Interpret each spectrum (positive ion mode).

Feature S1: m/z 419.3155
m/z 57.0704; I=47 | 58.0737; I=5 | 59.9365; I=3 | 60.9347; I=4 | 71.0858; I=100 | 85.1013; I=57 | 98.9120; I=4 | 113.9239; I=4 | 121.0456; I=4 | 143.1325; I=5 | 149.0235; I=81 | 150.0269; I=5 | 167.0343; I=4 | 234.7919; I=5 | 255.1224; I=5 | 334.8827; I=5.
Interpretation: Candidate ion formulas, none certain: C26H43O4+, score 0.85. Top candidate: [M+H]+ of C26H42O4. Under C26H43O4+: fragments: 167.0343 C8H7O4+, 149.0235 C8H5O3+, 85.1013 C6H13+, 71.0858 C5H11+, 57.0704 C4H9+. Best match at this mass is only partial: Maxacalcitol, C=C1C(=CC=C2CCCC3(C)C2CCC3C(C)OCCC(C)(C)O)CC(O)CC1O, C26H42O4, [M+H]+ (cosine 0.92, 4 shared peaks). Elutes at 7.7 min.

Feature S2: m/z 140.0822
m/z 56.0500; I=7 C3H6N+ loss of C3H4N2O | 57.0452; I=5 C2H5N2+ loss of C4H5NO | 58.0293; I=11 C2H4NO+ loss of C4H6N2 | 58.0656; I=4 C3H8N+ loss of C3H2N2O | 59.0609; I=4 C2H7N2+ loss of C4H3NO | 68.0499; I=3 | 70.0654; I=4 C4H8N+ loss of C2H2N2O | 71.0607; I=7 C3H7N2+ loss of C3H3NO | 72.0811; I=3 | 81.0449; I=7 C4H5N2+ loss of C2H5NO | 82.0653; I=6 C5H8N+ loss of CH2N2O | 83.0605; I=4 | 84.0809; I=2 | 95.0604; I=19 C5H7N2+ loss of CH3NO | 96.0808; I=3 | 97.0761; I=8 C5H9N2+ loss of HNCO | 98.0714; I=100 C4H8N3+ loss of C2H2O | 98.0965; I=3 | 99.0554; I=13 C4H7N2O+ loss of C2H3N | 99.0747; I=4 | 99.0918; I=7 | 100.0506; I=10 C3H6N3O+ loss of C3H4 | 108.0683; I=8 | 111.0918; I=3 | 112.0871; I=2 | 113.0711; I=3 | 116.9721; I=6 | 122.0715; I=48 C6H8N3+ loss of H2O | 123.0749; I=5 | 123.0919; I=8 | 140.0822; I=33 C6H10N3O+ precursor.
Interpretation: C6H10N3O+; most likely C6H9N3O as [M+H]+. No structure assigned. Elutes at 7.7 min.

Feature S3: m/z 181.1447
m/z 56.0500; I=17 C3H6N+ loss of C6H11N3 | 59.0609; I=17 C2H7N2+ loss of C7H10N2 | 70.0655; I=21 C4H8N+ loss of C5H9N3 | 71.0607; I=11 C3H7N2+ loss of C6H10N2 | 72.0812; I=14 C4H10N+ loss of C5H7N3 | 83.0604; I=12 C4H7N2+ loss of C5H10N2 | 95.0605; I=25 C5H7N2+ loss of C4H10N2 | 97.0761; I=39 C5H9N2+ loss of C4H8N2 | 98.0713; I=18 C4H8N3+ loss of C5H9N | 99.0553; I=13 | 99.0917; I=13 C5H11N2+ loss of C4H6N2 | 109.0761; I=14 C6H9N2+ loss of C3H8N2 | 110.0715; I=20 C5H8N3+ loss of C4H9N | 111.0918; I=23 C6H11N2+ loss of C3H6N2 | 112.0870; I=40 C5H10N3+ loss of C4H7N | 113.9639; I=100 | 116.9720; I=42 | 118.9677; I=12 | 122.0714; I=26 C6H8N3+ loss of C3H9N | 123.0806; I=49 | 123.0917; I=31 C7H11N2+ loss of C2H6N2 | 124.0873; I=20 C6H10N3+ loss of C3H7N | 131.9745; I=22 | 136.0874; I=25 C7H10N3+ loss of C2H7N | 137.0826; I=16 C6H9N4+ loss of C3H8 | 138.1029; I=40 C7H12N3+ loss of C2H5N | 139.0618; I=21 | 139.0745; I=17 | 139.0982; I=50 C6H11N4+ loss of C3H6 | 139.9882; I=37 | 140.1187; I=19 C7H14N3+ loss of C2H3N | 141.9589; I=23 | 163.0981; I=11 | 164.1184; I=41 C9H14N3+ loss of NH3 | 165.1138; I=16 C8H13N4+ loss of CH4 | 181.1451; I=55 C9H17N4+ precursor.
Interpretation: The ion is C9H17N4+. This scan alone may not settle the call. Elutes at 7.9 min.

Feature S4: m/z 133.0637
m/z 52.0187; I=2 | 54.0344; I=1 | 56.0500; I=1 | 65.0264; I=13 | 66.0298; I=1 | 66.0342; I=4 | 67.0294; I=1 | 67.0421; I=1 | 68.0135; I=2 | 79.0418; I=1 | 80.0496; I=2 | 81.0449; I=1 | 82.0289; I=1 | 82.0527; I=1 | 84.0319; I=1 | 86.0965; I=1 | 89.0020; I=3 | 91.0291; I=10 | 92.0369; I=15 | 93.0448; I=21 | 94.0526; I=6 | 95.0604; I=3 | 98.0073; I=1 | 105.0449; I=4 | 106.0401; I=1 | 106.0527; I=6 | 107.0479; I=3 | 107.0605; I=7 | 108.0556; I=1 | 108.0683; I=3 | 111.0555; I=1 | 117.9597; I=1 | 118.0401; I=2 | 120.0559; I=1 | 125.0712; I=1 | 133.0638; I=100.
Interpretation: Precursor loses HCN to 106.0527. Low-mass fragments fit 118.0401 C6H4N3+, 105.0449 C6H5N2+, 93.0448 C5H5N2+, 91.0291 C5H3N2+, 66.0342 C4H4N+. Elutes at 7.9 min.

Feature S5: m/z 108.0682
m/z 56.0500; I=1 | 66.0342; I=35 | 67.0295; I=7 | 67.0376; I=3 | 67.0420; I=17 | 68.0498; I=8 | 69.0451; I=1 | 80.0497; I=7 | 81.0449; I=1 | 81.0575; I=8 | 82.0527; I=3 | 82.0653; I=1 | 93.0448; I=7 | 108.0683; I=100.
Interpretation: Precursor loses HCN to 81.0575. Low-mass fragments fit 93.0448 C5H5N2+, 80.0497 C5H6N+, 68.0498 C4H6N+, 67.0295 C3H3N2+, 66.0342 C4H4N+. Elutes at 7.7 min.

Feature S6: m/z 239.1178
m/z 55.9212; I=3 | 57.0704; I=4 C4H9+ loss of C11H6N2O | 59.0610; I=4 C2H7N2+ loss of C13H8O | 68.9743; I=4 | 69.0703; I=4 C5H9+ loss of C10H6N2O | 80.0419; I=4 | 89.0598; I=13 | 90.9767; I=9 | 122.0714; I=5 | 123.0807; I=18 C8H11O+ loss of C7H4N2 | 126.1031; I=4 | 146.0605; I=24 C9H8NO+ loss of C6H7N | 147.0682; I=38 C9H9NO+• | 159.0667; I=10 | 160.0755; I=11 C10H10NO+ loss of C5H5N | 161.0826; I=7 | 161.0891; I=5 | 171.0668; I=5 | 189.9299; I=4 | 195.1233; I=7 | 198.0780; I=11 | 198.0919; I=6 C13H12NO+ loss of C2H3N | 199.0861; I=13 C12H11N2O+ loss of C3H4 | 199.0954; I=5 | 200.0933; I=22 | 212.0933; I=5 | 213.1988; I=4 | 219.8509; I=4 | 225.1022; I=16 C14H13N2O+ loss of CH2 | 235.2765; I=5 | 239.1180; I=100 C15H15N2O+ precursor.
Interpretation: Tentative composition C15H15N2O+. Elutes at 7.7 min.

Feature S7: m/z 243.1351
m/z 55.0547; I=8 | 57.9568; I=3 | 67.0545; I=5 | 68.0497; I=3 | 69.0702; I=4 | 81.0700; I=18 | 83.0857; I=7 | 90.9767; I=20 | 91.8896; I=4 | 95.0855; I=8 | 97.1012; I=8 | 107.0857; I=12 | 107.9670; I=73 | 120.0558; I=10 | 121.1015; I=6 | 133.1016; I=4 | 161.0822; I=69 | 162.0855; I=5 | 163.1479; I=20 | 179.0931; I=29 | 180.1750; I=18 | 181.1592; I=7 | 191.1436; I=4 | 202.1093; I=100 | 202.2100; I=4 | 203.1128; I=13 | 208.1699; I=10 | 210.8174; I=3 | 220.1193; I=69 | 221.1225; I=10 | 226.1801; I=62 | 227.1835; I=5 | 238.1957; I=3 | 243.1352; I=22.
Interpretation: The ion is C12H15N6+. This ion alone may not settle the call. Much of the strong signal is not assigned to this ion. Elutes at 7.7 min.

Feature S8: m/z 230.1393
m/z 67.0292; I=6 C3H3N2+ loss of C9H13N3 | 81.0450; I=12 C4H5N2+ loss of C8H11N3 | 95.0604; I=9 C5H7N2+ loss of C7H9N3 | 95.0854; I=9 C7H11+ loss of C5H5N5 | 96.0889; I=7 | 97.0760; I=11 C5H9N2+ loss of C7H7N3 | 106.0400; I=18 C5H4N3+ loss of C7H12N2 | 107.0605; I=7 C6H7N2+ loss of C6H9N3 | 108.0559; I=9 C5H6N3+ loss of C7H10N2 | 109.0762; I=7 C6H9N2+ loss of C6H7N3 | 110.1048; I=6 | 111.0917; I=6 C6H11N2+ loss of C6H5N3 | 122.0716; I=11 C6H8N3+ loss of C6H8N2 | 124.0874; I=8 C6H10N3+ loss of C6H6N2 | 134.0716; I=11 C7H8N3+ loss of C5H8N2 | 136.0876; I=9 C7H10N3+ loss of C5H6N2 | 137.0826; I=9 C6H9N4+ loss of C6H7N | 147.0669; I=35 C7H7N4+ loss of C5H9N | 147.0795; I=13 C8H9N3+• | 148.0701; I=10 | 148.0872; I=16 C8H10N3+ loss of C4H6N2 | 149.0825; I=34 C7H9N4+ loss of C5H7N | 162.9978; I=7 | 163.0979; I=6 C8H11N4+ loss of C4H5N | 165.9629; I=6 | 173.0829; I=9 C9H9N4+ loss of C3H7N | 187.0981; I=38 C10H11N4+ loss of C2H5N | 188.0936; I=27 C9H10N5+ loss of C3H6 | 188.1062; I=100 C10H12N4+• | 189.1084; I=11 | 189.1149; I=9 | 190.1090; I=13 C9H12N5+ loss of C3H4 | 195.1384; I=7 | 212.1641; I=7 | 214.1087; I=11 C11H12N5+ loss of CH4 | 230.1401; I=47 C12H16N5+ precursor.
Interpretation: Tentative composition C12H16N5+. This spectrum alone may not be enough to confirm it. Elutes at 7.8 min.

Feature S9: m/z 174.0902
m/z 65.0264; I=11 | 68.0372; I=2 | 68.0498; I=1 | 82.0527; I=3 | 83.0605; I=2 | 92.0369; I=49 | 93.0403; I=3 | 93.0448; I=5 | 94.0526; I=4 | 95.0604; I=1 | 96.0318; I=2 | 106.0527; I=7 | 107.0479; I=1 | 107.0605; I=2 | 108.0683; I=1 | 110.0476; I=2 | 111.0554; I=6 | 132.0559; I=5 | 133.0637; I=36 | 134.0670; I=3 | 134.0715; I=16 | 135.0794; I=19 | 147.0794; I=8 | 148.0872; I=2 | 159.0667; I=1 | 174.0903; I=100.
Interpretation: Precursor loses HCN to 147.0794. Low-mass fragments fit 134.0715 C7H8N3+, 132.0559 C7H6N3+. Elutes at 7.6 min.

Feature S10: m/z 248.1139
m/z 59.0607; I=3 | 70.0654; I=2 | 81.0699; I=3 | 83.0605; I=3 | 95.0604; I=5 C5H7N2+ loss of C6H7N3O2 | 97.0761; I=4 C5H9N2+ loss of C6H5N3O2 | 110.0716; I=3 | 120.0560; I=3 | 124.0871; I=62 C6H10N3+ loss of C5H4N2O2 | 125.0903; I=5 | 126.9766; I=2 | 134.0718; I=3 | 137.0825; I=49 C6H9N4+ loss of C5H5NO2 | 138.0859; I=3 | 148.0871; I=6 C8H10N3+ loss of C3H4N2O2 | 161.0822; I=100 C8H9N4+ loss of C3H5NO2 | 162.0792; I=3 | 162.0851; I=12 | 163.0979; I=3 | 165.0774; I=15 C7H9N4O+ loss of C4H5NO | 165.1138; I=4 | 167.9937; I=4 | 179.0929; I=72 C8H11N4O+ loss of C3H3NO | 180.0965; I=6 | 189.1140; I=3 | 190.1087; I=2 | 200.8555; I=2 | 202.1091; I=6 C10H12N5+ loss of CH2O2 | 205.1199; I=6 | 206.1412; I=2 | 207.0879; I=9 C9H11N4O2+ loss of C2H3N | 220.1194; I=31 C10H14N5O+ loss of CO | 221.1232; I=4.
Interpretation: Tentative composition C11H14N5O2+. Elutes at 7.7 min.

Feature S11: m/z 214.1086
m/z 54.0343; I=5 C3H4N+ loss of C8H8N4 | 80.0371; I=5 | 81.0449; I=6 C4H5N2+ loss of C7H7N3 | 81.0700; I=11 C6H9+ loss of C5H3N5 | 83.0606; I=5 C4H7N2+ loss of C7H5N3 | 91.0291; I=13 C5H3N2+ loss of C6H9N3 | 92.0369; I=10 C5H4N2+• | 93.0446; I=5 C5H5N2+ loss of C6H7N3 | 95.0604; I=6 C5H7N2+ loss of C6H5N3 | 95.0856; I=15 | 97.0648; I=6 | 97.0761; I=9 C5H9N2+ loss of C6H3N3 | 105.0449; I=5 C6H5N2+ loss of C5H7N3 | 107.0605; I=13 C6H7N2+ loss of C5H5N3 | 109.1014; I=5 | 121.0638; I=5 | 122.0715; I=10 C6H8N3+ loss of C5H4N2 | 132.0560; I=40 C7H6N3+ loss of C4H6N2 | 133.0514; I=5 C6H5N4+ loss of C5H7N | 133.0638; I=25 C7H7N3+• | 134.0716; I=27 C7H8N3+ loss of C4H4N2 | 135.0793; I=4 | 136.0874; I=8 C7H10N3+ loss of C4H2N2 | 146.0716; I=13 C8H8N3+ loss of C3H4N2 | 147.0665; I=6 C7H7N4+ loss of C4H5N | 147.0795; I=8 | 148.0870; I=6 C8H10N3+ loss of C3H2N2 | 161.1327; I=5 | 173.0825; I=80 C9H9N4+ loss of C2H3N | 174.0792; I=14 | 174.0903; I=100 C9H10N4+• | 175.0985; I=23 C9H11N4+ loss of C2HN | 187.0980; I=10 C10H11N4+ loss of HCN | 188.1058; I=12 C10H12N4+• | 200.0937; I=9 C10H10N5+ loss of CH2 | 214.1088; I=34 C11H12N5+ precursor.
Interpretation: The ion is C11H12N5+. This scan alone may not settle the call. Elutes at 7.7 min.

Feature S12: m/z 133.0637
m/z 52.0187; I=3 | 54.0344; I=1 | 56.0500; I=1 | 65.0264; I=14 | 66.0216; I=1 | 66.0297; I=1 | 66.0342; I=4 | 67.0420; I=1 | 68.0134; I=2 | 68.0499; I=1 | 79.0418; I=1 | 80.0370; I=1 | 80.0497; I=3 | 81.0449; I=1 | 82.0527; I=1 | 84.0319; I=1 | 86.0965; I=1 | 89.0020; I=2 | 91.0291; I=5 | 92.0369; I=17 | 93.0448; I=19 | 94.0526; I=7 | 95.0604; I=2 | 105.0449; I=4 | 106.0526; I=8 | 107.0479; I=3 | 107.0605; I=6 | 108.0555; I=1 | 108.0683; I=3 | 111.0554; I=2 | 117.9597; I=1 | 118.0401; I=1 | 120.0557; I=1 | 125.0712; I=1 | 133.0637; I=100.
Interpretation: Precursor loses HCN to 106.0526. Low-mass fragments fit 120.0557 C6H6N3+, 118.0401 C6H4N3+, 105.0449 C6H5N2+, 93.0448 C5H5N2+, 91.0291 C5H3N2+, 66.0342 C4H4N+. Elutes at 7.7 min.

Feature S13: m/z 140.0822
m/z 56.0500; I=10 C3H6N+ loss of C3H4N2O | 57.0452; I=6 C2H5N2+ loss of C4H5NO | 58.0292; I=10 C2H4NO+ loss of C4H6N2 | 58.0656; I=8 C3H8N+ loss of C3H2N2O | 59.0609; I=5 C2H7N2+ loss of C4H3NO | 68.0498; I=3 | 70.0655; I=6 C4H8N+ loss of C2H2N2O | 71.0607; I=9 C3H7N2+ loss of C3H3NO | 72.0448; I=3 | 72.0811; I=3 | 81.0449; I=8 C4H5N2+ loss of C2H5NO | 82.0653; I=8 C5H8N+ loss of CH2N2O | 83.0605; I=4 C4H7N2+ loss of C2H3NO | 84.0809; I=2 | 85.0762; I=3 | 95.0604; I=26 C5H7N2+ loss of CH3NO | 96.0808; I=2 | 97.0761; I=12 C5H9N2+ loss of HNCO | 98.0714; I=100 C4H8N3+ loss of C2H2O | 98.0965; I=4 | 98.9614; I=4 | 99.0554; I=13 C4H7N2O+ loss of C2H3N | 99.0747; I=6 | 99.0917; I=9 | 100.0506; I=10 C3H6N3O+ loss of C3H4 | 108.0683; I=9 | 111.0919; I=3 | 112.0871; I=3 | 113.0712; I=5 C5H9N2O+ loss of HCN | 113.9638; I=2 | 116.9721; I=13 | 118.9675; I=3 | 122.0715; I=52 C6H8N3+ loss of H2O | 123.0749; I=6 | 123.0919; I=13 | 140.0822; I=31 C6H10N3O+ precursor.
Interpretation: C6H10N3O+; most likely C6H9N3O as [M+H]+. No structure assigned. Elutes at 7.9 min.

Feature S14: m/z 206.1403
m/z 56.0500; I=13 C3H6N+ loss of C7H10N4 | 59.0608; I=15 C2H7N2+ loss of C8H9N3 | 68.0498; I=19 C4H6N+ loss of C6H10N4 | 73.0652; I=22 | 81.0449; I=12 C4H5N2+ loss of C6H11N3 | 83.0606; I=14 C4H7N2+ loss of C6H9N3 | 95.0603; I=32 C5H7N2+ loss of C5H9N3 | 97.0762; I=26 C5H9N2+ loss of C5H7N3 | 98.0713; I=19 C4H8N3+ loss of C6H8N2 | 109.0761; I=22 C6H9N2+ loss of C4H7N3 | 110.0715; I=13 C5H8N3+ loss of C5H8N2 | 111.0919; I=27 C6H11N2+ loss of C4H5N3 | 112.0871; I=30 C5H10N3+ loss of C5H6N2 | 115.9643; I=17 | 122.0717; I=30 C6H8N3+ loss of C4H8N2 | 123.0918; I=13 C7H11N2+ loss of C3H5N3 | 124.0872; I=29 C6H10N3+ loss of C4H6N2 | 136.0874; I=14 C7H10N3+ loss of C3H6N2 | 137.0826; I=100 C6H9N4+ loss of C4H7N | 138.1028; I=11 C7H12N3+ loss of C3H4N2 | 148.0873; I=25 C8H10N3+ loss of C2H6N2 | 149.0823; I=14 C7H9N4+ loss of C3H7N | 150.1028; I=15 C8H12N3+ loss of C2H4N2 | 151.0979; I=12 C7H11N4+ loss of C3H5N | 161.0821; I=35 C8H9N4+ loss of C2H7N | 162.1027; I=10 C9H12N3+ loss of CH4N2 | 163.0979; I=26 C8H11N4+ loss of C2H5N | 164.0933; I=36 C7H10N5+ loss of C3H6 | 164.1183; I=17 C9H14N3+ loss of CH2N2 | 165.0771; I=21 | 165.1136; I=46 C8H13N4+ loss of C2H3N | 179.0929; I=53 | 188.1059; I=13 C10H12N4+• | 189.1142; I=24 C10H13N4+ loss of NH3 | 191.1432; I=50 | 206.1403; I=57 C10H16N5+ precursor.
Interpretation: Tentative composition C10H16N5+. Elutes at 7.7 min.

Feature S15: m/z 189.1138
m/z 65.0263; I=2 | 66.0342; I=13 C4H4N+ loss of C6H9N3 | 67.0294; I=72 C3H3N2+ loss of C7H10N2 | 80.0497; I=13 C5H6N+ loss of C5H7N3 | 81.0447; I=3 | 83.0604; I=2 | 85.0398; I=5 | 106.0527; I=6 | 107.0605; I=58 C6H7N2+ loss of C4H6N2 | 108.0557; I=7 C5H6N3+ loss of C5H7N | 108.0637; I=3 | 108.0681; I=3 | 122.0715; I=4 | 124.0871; I=8 C6H10N3+ loss of C4H3N | 132.0562; I=2 | 141.0535; I=3 | 147.0668; I=8 C7H7N4+ loss of C3H6 | 147.0793; I=5 | 148.0872; I=66 C8H10N3+ loss of C2H3N | 149.0824; I=100 C7H9N4+ loss of C3H4 | 149.9311; I=2 | 150.0855; I=3 | 161.0818; I=3 | 173.0825; I=6 C9H9N4+ loss of CH4 | 187.0984; I=2 | 189.1140; I=27 C10H13N4+ precursor.
Interpretation: Tentative composition C10H13N4+. Elutes at 7.6 min.

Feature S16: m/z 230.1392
m/z 55.0421; I=7 | 81.0448; I=11 C4H5N2+ loss of C8H11N3 | 83.0606; I=9 C4H7N2+ loss of C8H9N3 | 87.8822; I=7 | 93.0702; I=6 C7H9+ loss of C5H7N5 | 95.0604; I=7 C5H7N2+ loss of C7H9N3 | 95.0855; I=10 C7H11+ loss of C5H5N5 | 96.0890; I=8 | 97.0761; I=7 C5H9N2+ loss of C7H7N3 | 106.0402; I=20 C5H4N3+ loss of C7H12N2 | 108.0557; I=8 C5H6N3+ loss of C7H10N2 | 109.0760; I=9 C6H9N2+ loss of C6H7N3 | 110.0715; I=10 C5H8N3+ loss of C7H8N2 | 118.9493; I=7 | 122.0716; I=10 C6H8N3+ loss of C6H8N2 | 134.0715; I=14 C7H8N3+ loss of C5H8N2 | 144.0496; I=7 | 147.0667; I=59 C7H7N4+ loss of C5H9N | 147.0795; I=22 C8H9N3+• | 147.0921; I=6 C9H11N2+ loss of C3H5N3 | 148.0699; I=11 | 148.0752; I=7 | 148.0873; I=15 C8H10N3+ loss of C4H6N2 | 149.0823; I=40 C7H9N4+ loss of C5H7N | 163.0980; I=15 C8H11N4+ loss of C4H5N | 165.0016; I=7 | 173.0824; I=15 C9H9N4+ loss of C3H7N | 187.0983; I=31 C10H11N4+ loss of C2H5N | 188.0935; I=25 C9H10N5+ loss of C3H6 | 188.1063; I=100 C10H12N4+• | 189.1095; I=23 | 189.1152; I=9 | 190.1094; I=31 | 204.1249; I=7 C10H14N5+ loss of C2H2 | 214.1086; I=17 C11H12N5+ loss of CH4 | 230.1402; I=33 C12H16N5+ precursor.
Interpretation: Tentative composition C12H16N5+. This spectrum alone may not be enough to confirm it. Elutes at 7.9 min.
